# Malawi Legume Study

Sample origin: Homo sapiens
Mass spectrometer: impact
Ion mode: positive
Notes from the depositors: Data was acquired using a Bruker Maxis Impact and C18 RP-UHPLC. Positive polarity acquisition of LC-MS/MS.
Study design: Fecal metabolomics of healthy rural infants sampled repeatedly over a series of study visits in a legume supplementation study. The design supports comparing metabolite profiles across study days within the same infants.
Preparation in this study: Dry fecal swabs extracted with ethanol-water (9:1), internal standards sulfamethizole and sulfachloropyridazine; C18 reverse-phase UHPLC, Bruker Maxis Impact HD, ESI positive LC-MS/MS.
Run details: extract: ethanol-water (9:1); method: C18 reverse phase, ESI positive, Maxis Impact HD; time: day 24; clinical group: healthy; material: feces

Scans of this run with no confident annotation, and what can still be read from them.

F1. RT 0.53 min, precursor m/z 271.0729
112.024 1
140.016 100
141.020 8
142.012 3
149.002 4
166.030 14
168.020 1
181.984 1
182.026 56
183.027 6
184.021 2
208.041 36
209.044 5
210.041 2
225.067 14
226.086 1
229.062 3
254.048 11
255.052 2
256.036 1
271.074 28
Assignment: Precursor loses CH2O2 to 225.067. [M+H]+ of C11H14N2O4S, probably 3-(Cystein-S-yl)paracetamol, CC(=O)Nc1ccc(O)c(SCC(N)C(=O)O)c1.
Possible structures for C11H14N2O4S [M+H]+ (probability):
0.76 3-(Cystein-S-yl)paracetamol, CC(=O)Nc1ccc(O)c(SCC(N)C(=O)O)c1
0.24 other

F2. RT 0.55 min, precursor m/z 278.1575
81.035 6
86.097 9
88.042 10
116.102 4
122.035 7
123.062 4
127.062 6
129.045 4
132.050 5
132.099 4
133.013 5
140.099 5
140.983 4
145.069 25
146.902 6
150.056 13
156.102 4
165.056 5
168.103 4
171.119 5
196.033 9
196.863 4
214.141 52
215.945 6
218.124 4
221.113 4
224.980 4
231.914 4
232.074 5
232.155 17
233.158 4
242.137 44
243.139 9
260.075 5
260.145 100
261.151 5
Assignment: Precursor loses H2O to 260.145, 2 H2O to 242.137, CH2O2 + H2O to 214.141. Best ion formula, uncertain: C12H24NO6+. A better scan would help confirm this.

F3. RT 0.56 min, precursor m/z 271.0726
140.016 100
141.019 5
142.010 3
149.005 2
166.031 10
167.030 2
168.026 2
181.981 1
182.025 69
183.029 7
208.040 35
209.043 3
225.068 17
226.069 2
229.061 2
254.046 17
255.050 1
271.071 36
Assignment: Precursor loses NH3 to 254.046, CH2O2 to 225.068. Composition C11H15N2O4S+; not identified further. A better scan would help confirm this.

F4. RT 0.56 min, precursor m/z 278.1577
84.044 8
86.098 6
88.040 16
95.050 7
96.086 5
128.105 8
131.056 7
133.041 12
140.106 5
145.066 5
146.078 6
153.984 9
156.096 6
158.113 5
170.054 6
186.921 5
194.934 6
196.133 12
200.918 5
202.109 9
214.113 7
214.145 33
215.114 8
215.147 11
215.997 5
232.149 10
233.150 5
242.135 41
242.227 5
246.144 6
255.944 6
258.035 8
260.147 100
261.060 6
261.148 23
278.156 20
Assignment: Precursor loses H2O to 260.147. Composition C12H24NO6+; not identified further. A better scan would help confirm this.

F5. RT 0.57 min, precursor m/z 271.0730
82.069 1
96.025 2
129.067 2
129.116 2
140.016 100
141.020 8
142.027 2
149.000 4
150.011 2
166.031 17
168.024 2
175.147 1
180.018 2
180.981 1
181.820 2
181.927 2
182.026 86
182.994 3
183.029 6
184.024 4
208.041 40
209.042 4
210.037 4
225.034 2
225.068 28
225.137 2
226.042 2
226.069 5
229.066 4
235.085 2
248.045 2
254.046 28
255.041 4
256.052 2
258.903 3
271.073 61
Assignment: Precursor loses NH3 to 254.046, CH2O2 to 225.068. [M+H]+ of C11H14N2O4S, probably 3-(Cystein-S-yl)paracetamol, CC(=O)Nc1ccc(O)c(SCC(N)C(=O)O)c1.
Possible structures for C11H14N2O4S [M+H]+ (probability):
0.75 3-(Cystein-S-yl)paracetamol, CC(=O)Nc1ccc(O)c(SCC(N)C(=O)O)c1
0.25 other

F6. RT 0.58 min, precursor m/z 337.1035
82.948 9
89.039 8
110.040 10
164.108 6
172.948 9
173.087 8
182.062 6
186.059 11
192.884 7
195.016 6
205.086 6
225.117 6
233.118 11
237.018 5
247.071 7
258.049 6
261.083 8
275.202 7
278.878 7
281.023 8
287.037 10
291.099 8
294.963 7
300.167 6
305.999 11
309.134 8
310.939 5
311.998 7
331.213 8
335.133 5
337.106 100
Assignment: Precursor loses CH2O2 to 291.099. Best ion formula, uncertain: C18H18NaO5+. This ion alone may not settle the call.

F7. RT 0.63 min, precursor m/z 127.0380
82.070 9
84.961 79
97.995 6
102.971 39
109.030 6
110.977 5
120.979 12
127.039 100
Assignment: Likely inorganic or metal-containing ion.

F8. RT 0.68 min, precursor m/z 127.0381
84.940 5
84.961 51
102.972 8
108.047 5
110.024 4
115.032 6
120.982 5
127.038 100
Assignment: Likely inorganic or metal-containing ion.

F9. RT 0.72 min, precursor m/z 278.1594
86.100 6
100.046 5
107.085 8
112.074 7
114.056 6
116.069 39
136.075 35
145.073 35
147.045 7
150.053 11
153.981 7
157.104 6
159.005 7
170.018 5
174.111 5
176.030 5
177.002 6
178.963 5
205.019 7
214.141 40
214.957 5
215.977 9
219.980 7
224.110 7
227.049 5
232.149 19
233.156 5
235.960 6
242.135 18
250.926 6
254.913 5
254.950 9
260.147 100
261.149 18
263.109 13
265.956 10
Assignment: Precursor loses H2O to 260.147. Likely formula C12H23NO6 ([M+H]+, ion C12H24NO6+). A better scan would help confirm this.

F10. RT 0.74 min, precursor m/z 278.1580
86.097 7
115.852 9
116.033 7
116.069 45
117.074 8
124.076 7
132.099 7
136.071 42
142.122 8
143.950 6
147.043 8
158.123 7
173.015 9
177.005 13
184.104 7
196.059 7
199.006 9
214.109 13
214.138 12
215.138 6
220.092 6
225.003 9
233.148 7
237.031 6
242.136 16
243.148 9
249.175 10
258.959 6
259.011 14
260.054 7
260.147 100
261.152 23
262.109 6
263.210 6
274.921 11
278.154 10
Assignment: Precursor loses H2O to 260.147, 2 H2O to 242.136. Best ion formula, uncertain: C12H24NO6+. A better scan would help confirm this.

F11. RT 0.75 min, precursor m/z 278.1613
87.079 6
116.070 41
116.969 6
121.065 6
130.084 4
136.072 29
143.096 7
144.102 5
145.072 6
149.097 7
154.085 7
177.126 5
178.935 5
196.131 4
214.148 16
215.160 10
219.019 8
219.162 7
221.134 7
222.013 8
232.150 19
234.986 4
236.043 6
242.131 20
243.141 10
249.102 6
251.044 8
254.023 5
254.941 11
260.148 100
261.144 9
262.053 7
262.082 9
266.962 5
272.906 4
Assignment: Likely formula C12H23NO6 ([M+H]+, ion C12H24NO6+). A better scan would help confirm this.

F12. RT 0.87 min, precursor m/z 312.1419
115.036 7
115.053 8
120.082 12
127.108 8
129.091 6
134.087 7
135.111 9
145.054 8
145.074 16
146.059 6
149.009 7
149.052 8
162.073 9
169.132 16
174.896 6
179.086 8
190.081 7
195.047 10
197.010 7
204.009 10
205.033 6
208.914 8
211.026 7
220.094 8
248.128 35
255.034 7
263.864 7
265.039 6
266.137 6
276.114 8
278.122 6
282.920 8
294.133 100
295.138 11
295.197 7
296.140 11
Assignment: Precursor loses H2O to 294.133. Likely formula C15H21NO6 ([M+H]+, ion C15H22NO6+). A better scan would help confirm this.
Possible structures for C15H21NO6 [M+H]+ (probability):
0.10 CC1OC(O)(CNC(Cc2ccccc2)C(=O)O)C(O)C1O (in silico)
0.90 other

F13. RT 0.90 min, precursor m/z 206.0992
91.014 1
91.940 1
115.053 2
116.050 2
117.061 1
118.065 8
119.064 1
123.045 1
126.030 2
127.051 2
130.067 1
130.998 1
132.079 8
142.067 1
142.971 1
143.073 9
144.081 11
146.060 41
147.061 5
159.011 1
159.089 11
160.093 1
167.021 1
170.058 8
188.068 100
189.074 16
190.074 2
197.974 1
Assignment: Small ions: 144.081 C10H10N+, 118.065 C8H8N+. No formula scored well. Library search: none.

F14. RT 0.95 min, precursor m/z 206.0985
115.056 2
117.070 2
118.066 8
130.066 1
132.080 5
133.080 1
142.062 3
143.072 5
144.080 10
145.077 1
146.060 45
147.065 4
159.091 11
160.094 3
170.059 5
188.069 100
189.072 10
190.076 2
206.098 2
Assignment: Best ion formula, uncertain: C15H12N+. Possibly formed in the source. Much of the strong signal is not assigned to this ion.

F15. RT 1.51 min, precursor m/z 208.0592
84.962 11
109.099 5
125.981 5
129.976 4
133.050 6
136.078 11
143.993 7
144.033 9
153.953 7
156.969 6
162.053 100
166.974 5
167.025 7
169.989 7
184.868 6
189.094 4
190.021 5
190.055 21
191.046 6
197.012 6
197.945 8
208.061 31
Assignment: Precursor loses CH2O2 to 162.053. Composition C10H10NO4+; not identified further. A better scan would help confirm this.

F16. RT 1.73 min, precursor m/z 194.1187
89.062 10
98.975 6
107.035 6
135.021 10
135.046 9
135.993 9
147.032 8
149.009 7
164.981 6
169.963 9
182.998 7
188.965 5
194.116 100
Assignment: Precursor loses C3H9N to 135.046. Composition C11H16NO2+; not identified further. A better scan would help confirm this.
